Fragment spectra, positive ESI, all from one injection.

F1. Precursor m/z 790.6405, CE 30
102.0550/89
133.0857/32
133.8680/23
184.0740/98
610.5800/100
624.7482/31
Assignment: Fragments with one fitting formula: 133.0857 C6H13O3+, 102.0550 C4H8NO2+. Commonly read as 133.0857 (polyethylene glycol unit), though other structures fit. No formula scored well. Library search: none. The spectrum may be mixed. RT 14.7 min.

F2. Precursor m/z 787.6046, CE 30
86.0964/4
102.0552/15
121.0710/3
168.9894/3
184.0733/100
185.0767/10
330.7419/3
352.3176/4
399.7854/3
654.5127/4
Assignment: Composition C44H85NO8P+; not identified further. The selected precursor is its M+1 isotope peak. RT 14.7 min.

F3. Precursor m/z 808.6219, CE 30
86.0964/3
184.0733/100 "C5H15NO4P+"
185.0767/8
Assignment: Ion formula probably C47H87NO7P+. The spectrum may be mixed. RT 14.7 min.

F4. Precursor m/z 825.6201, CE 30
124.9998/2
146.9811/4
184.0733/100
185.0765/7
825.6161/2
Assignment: Ion formula probably C47H87NO8P+. RT 14.7 min.

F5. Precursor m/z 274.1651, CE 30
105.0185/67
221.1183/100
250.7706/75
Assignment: Composition C13H24NO5+; not identified further. A better scan would help confirm this. The spectrum may be mixed. RT 14.7 min.

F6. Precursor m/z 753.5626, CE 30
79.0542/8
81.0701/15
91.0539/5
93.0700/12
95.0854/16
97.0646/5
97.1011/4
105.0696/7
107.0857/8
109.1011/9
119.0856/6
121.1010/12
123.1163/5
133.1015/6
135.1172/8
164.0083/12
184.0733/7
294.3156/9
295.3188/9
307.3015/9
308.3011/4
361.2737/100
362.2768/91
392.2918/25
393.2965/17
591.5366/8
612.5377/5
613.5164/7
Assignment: Composition C43H79NO7P+; not identified further. Likely class: Glycerophospholipids. The selected precursor is its M+1 isotope peak. RT 14.7 min.

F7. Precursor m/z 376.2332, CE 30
83.2217/62
88.1122/72 "C5H14N+"
99.0440/100 "C5H7O2+"
250.4343/66
Assignment: Ion formula probably C18H34NO7+. A better scan would help confirm this. RT 14.7 min.

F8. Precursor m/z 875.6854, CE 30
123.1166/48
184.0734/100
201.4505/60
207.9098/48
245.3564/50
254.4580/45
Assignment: Ion formula probably C48H96N2O9P+. A better scan would help confirm this. Much of the strong signal is not assigned to this ion. RT 14.7 min.

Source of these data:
Organism or sample type: Caenorhabditis elegans
Instrument: Thermo Orbitrap ID-X Tribrid
Study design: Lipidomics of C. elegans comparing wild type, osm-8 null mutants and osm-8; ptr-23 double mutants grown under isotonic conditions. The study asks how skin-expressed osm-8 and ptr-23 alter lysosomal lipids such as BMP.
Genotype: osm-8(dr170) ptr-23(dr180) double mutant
Material: whole worms (day 1 adults)
Time: day 1 adult
Medium: NGM plates with OP50, 51 mM NaCl
Method: positive mode lipidomics, C18
Study: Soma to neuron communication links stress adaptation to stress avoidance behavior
